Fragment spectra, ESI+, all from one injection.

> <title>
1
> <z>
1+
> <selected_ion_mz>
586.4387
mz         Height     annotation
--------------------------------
250.0636   35
282.1612   20
306.1257   161        C16H21NO3P+
362.1882   300        C20H29NO3P+
418.2506   478        C24H37NO3P+
474.3131   1000       C28H45NO3P+
530.3754   474        C32H53NO3P+ loss of C4H8
586.4379   179        C36H61NO3P+ precursor
//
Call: C36H61NO3P+; most likely C36H60NO3P as [M+H]+. No structure assigned. Likely class: Benzene and substituted derivatives. Estimated probability 0.82. tR 7.0 min.
Structure candidates for C36H60NO3P [M+H]+, most likely first: CCCCN(CCCC)P(=O)(Oc1ccc(C(C)(C)C)cc1C(C)(C)C)Oc1ccc(C(C)(C)C)cc1C(C)(C)C (in silico), p=11%; CC(C)(C)c1cc(C(C)(C)C)c(OP(N)(=O)Oc2c(C(C)(C)C)cc(C(C)(C)C)cc2C(C)(C)C)c(C(C)(C)C)c1 (in silico), p=3%; other, p=86%

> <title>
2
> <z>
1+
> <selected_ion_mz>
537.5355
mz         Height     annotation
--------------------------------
254.2481   36
281.2947   320        C18H37N2+
282.2787   1000       C18H36NO+
299.3051   213        C18H39N2O+
310.3095   37
537.5338   68         C34H69N2O2+ precursor
//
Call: Tentatively N-[2-(hexadecanoylamino)ethyl]hexadecanamide, CCCCCCCCCCCCCCCC(=O)NCCNC(=O)CCCCCCCCCCCCCCC or a related isomer (C34H68N2O2, [M+H]+). Likely class: Fatty Acyls. Estimated probability 0.57. tR 7.0 min.
Structure candidates for C34H68N2O2 [M+H]+, most likely first: N-[2-(hexadecanoylamino)ethyl]hexadecanamide, CCCCCCCCCCCCCCCC(=O)NCCNC(=O)CCCCCCCCCCCCCCC, p=57%; CCCCCCCCCCCCCCCCCC(=O)NCCNC(=O)CCCCCCCCCCCCC (in silico), p=4%; other, p=39%

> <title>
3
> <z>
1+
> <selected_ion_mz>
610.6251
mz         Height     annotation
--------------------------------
90.0185    31
135.0030   49
281.2955   406        C18H37N2+
282.2787   1000       C18H36NO+
282.3076   70
299.3050   254        C18H39N2O+
309.3253   365        C20H41N2+
310.3097   990        C20H40NO+
327.3380   176        C20H43N2O+
345.1513   35
349.6601   33
394.3329   36
414.3915   35
565.5679   548        C36H73N2O2+ loss of C2H7N
//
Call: Tentative composition C38H80N3O2+. Another ion of the same compound would help confirm this. Estimated probability 0.82. tR 7.0 min.

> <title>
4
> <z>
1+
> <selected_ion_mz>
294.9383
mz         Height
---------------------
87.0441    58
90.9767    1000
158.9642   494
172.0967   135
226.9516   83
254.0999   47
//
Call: Likely inorganic or metal-containing ion. Estimated probability 0.80. tR 7.0 min.

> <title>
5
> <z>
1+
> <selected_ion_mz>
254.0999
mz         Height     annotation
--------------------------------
86.0602    25
87.0441    566        C4H7O2+
172.0969   1000       C8H14NO3+ loss of C2H3NaO2
186.1124   30
194.0789   55         C8H13NNaO3+ loss of C2H4O2
254.0996   137        C10H17NNaO5+ precursor
//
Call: [M+Na]+ of C10H17NO5; best candidate, uncertain: 2-[acetyl(2-acetyloxyethyl)amino]ethyl acetate, CC(=O)OCCN(CCOC(C)=O)C(C)=O. Likely class: Carboxylic acids and derivatives. Estimated probability 0.65. tR 7.1 min.
Structure candidates for C10H17NO5 [M+Na]+, most likely first: 2-[acetyl(2-acetyloxyethyl)amino]ethyl acetate, CC(=O)OCCN(CCOC(C)=O)C(C)=O, p=65%; other, p=35%

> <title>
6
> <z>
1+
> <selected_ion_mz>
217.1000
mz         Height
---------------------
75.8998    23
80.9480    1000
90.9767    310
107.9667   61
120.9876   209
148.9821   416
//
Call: Likely inorganic or metal-containing ion. Estimated probability 0.80. tR 7.1 min.

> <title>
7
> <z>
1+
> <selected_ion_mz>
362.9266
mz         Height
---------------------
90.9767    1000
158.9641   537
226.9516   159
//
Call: Probably not a sample metabolite as such: salt cluster ion, C5H5O10Na6+. Estimated probability 0.94. tR 7.1 min.

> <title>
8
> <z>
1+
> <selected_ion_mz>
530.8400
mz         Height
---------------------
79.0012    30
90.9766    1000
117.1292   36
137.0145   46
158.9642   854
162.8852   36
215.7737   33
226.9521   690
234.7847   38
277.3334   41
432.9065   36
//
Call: Probably not a sample metabolite as such: salt cluster ion, C5H9O12Cl2Na7K+. Estimated probability 0.85. tR 7.2 min.

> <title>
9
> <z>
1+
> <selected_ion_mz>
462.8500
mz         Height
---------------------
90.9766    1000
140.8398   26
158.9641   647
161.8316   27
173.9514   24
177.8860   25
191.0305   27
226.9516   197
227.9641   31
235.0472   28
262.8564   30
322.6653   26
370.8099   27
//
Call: Probably not a sample metabolite as such: salt cluster ion, C4H8O10Cl2Na6K+. Estimated probability 0.87. tR 7.2 min.

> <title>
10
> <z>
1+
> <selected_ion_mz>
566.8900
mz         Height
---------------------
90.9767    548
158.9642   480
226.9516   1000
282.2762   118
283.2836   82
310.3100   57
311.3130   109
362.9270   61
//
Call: Probably not a sample metabolite as such: salt cluster ion, C8O8F12Na5+. Estimated probability 0.82. tR 7.2 min.

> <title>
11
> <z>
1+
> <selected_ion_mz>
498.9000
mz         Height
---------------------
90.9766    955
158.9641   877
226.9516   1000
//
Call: Probably not a sample metabolite as such: salt cluster ion, C7H3O10F6Na6+. Estimated probability 0.96. tR 7.3 min.

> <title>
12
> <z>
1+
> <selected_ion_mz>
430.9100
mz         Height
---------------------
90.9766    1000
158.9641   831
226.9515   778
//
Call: Likely inorganic or metal-containing ion. Estimated probability 0.80. tR 7.3 min.

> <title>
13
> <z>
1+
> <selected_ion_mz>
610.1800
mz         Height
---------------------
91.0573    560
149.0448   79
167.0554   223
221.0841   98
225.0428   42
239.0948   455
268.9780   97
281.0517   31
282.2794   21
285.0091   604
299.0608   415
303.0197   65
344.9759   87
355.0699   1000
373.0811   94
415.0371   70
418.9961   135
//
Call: Likely siloxane background ion. Estimated probability 0.95. tR 7.3 min.

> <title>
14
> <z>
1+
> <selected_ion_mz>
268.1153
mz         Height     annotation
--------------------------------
87.0441    447        C4H7O2+
90.9766    412
101.0597   520        C5H9O2+
158.9641   131
172.0969   652        C8H14NO3+ loss of C3H5NaO2
186.1125   1000       C9H16NO3+ loss of C2H3NaO2
194.0790   38
208.0949   58         C9H15NNaO3+ loss of C2H4O2
268.1150   249        C11H19NNaO5+ precursor
//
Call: C11H19NNaO5+; most likely C11H19NO5 as [M+Na]+. No structure assigned. Likely class: Carboxylic acids and derivatives. Another ion of the same compound would help confirm this. Estimated probability 0.80. tR 7.5 min.

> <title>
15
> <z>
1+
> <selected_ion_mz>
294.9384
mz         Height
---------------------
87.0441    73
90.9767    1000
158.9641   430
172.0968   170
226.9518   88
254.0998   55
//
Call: Likely inorganic or metal-containing ion. Estimated probability 0.80. tR 7.5 min.

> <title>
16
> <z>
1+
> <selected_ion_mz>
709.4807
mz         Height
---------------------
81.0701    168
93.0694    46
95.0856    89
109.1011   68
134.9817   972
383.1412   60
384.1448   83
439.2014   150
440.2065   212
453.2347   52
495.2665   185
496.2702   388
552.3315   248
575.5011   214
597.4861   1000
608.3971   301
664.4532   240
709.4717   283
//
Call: Composition C38H71NaO8P+; not identified further. tR 7.6 min.

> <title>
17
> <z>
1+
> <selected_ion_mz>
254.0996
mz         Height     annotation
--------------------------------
86.0602    27
87.0442    572        C4H7O2+
172.0969   1000       C8H14NO3+ loss of C2H3NaO2
186.1124   36
194.0787   48         C8H13NNaO3+ loss of C2H4O2
254.0996   130        C10H17NNaO5+ precursor
//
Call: [M+Na]+ of C10H17NO5; best candidate, uncertain: 2-[acetyl(2-acetyloxyethyl)amino]ethyl acetate, CC(=O)OCCN(CCOC(C)=O)C(C)=O. Likely class: Carboxylic acids and derivatives. Estimated probability 0.65. tR 7.6 min.
Structure candidates for C10H17NO5 [M+Na]+, most likely first: 2-[acetyl(2-acetyloxyethyl)amino]ethyl acetate, CC(=O)OCCN(CCOC(C)=O)C(C)=O, p=65%; other, p=35%

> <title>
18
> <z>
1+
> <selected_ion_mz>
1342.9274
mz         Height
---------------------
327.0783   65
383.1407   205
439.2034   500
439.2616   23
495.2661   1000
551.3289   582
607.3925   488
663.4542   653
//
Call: Tentative composition C84H130NO8P2+. Another ion of the same compound would help confirm this. Some main peaks are unassigned, so the spectrum may be mixed. tR 7.6 min.

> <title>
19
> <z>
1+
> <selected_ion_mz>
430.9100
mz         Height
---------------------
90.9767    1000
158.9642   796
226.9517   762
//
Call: Likely inorganic or metal-containing ion. Estimated probability 0.80. tR 7.6 min.

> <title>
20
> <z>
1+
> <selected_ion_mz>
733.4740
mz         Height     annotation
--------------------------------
79.0545    39
81.0699    163        C6H9+
93.0700    47         C7H9+
95.0853    80         C7H11+
109.1013   43         C8H13+
124.9394   37
134.9818   1000       CH5NaO4P+
156.9636   40
171.8890   32
223.9472   36
289.8534   42
453.2315   48
599.5028   156
621.4863   986
733.4736   671        C40H71NaO8P+ precursor
//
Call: Tentatively CCCCCC=CCC=CCCCCCCCC(=O)OCC(COP(=O)(O)OC)OC(=O)CCCCCCCC=CCC=CCCCCC or a related isomer (C40H71O8P, [M+Na]+). Estimated probability 0.62. tR 7.7 min.
Structure candidates for C40H71O8P [M+Na]+, most likely first: CCCCCC=CCC=CCCCCCCCC(=O)OCC(COP(=O)(O)OC)OC(=O)CCCCCCCC=CCC=CCCCCC, p=62%; CCC=CCC=CCC=CCCCCCCCCCC(=O)OC(COC(=O)CCCCCCCC=CCCCCCC)COP(=O)(O)OC, p=4%; other, p=34%

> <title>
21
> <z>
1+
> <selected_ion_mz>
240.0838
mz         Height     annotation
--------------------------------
86.0602    50         C4H8NO+
87.0442    664        C4H7O2+
100.1120   22
158.0814   260        C7H12NO3+ loss of C2H3NaO2
172.0969   1000       C8H14NO3+ loss of CHNaO2
240.0835   106        C9H15NNaO5+ precursor
//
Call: Tentative composition C9H15NNaO5+. Another ion of the same compound would help confirm this. Estimated probability 0.65. tR 7.7 min.

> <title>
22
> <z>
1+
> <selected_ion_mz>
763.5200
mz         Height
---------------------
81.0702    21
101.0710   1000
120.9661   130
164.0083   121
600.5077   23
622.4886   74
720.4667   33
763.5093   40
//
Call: Tentative composition C42H77NaO8P+. Another ion of the same compound would help confirm this. Some main peaks are unassigned, so the spectrum may be mixed. tR 7.7 min.

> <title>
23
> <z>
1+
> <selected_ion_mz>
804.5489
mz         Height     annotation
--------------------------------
79.0545    36
81.0701    160        C6H9+
86.0965    476        C5H12N+
90.9766    167
93.0700    46         C7H9+
95.0855    116        C7H11+
107.0856   29
109.1011   42         C8H13+
121.1013   35
146.9818   1000       C2H5NaO4P+
158.9640   168
226.9516   288
362.9268   47
465.2373   53         C23H39NaO6P+
599.5033   114
621.4857   676
745.4778   335        C41H71NaO8P+ loss of C3H9N
804.5516   310        C44H80NNaO8P+ precursor
//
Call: Tentatively the lipid PC 36:4 (C44H80NO8P, [M+Na]+). Estimated probability 0.58. tR 7.7 min.

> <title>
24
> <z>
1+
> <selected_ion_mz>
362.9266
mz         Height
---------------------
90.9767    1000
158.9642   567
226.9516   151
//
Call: Probably not a sample metabolite as such: salt cluster ion, C5H5O10Na6+. Estimated probability 0.94. tR 7.7 min.

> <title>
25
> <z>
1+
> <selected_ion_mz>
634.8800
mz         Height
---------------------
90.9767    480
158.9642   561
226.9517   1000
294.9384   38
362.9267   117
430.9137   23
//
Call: Likely inorganic or metal-containing ion. Estimated probability 0.80. tR 7.7 min.

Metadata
Mass spectrometer: Q-Exactive
Run type: blank
Dataset: Corn Time Laps II
Repository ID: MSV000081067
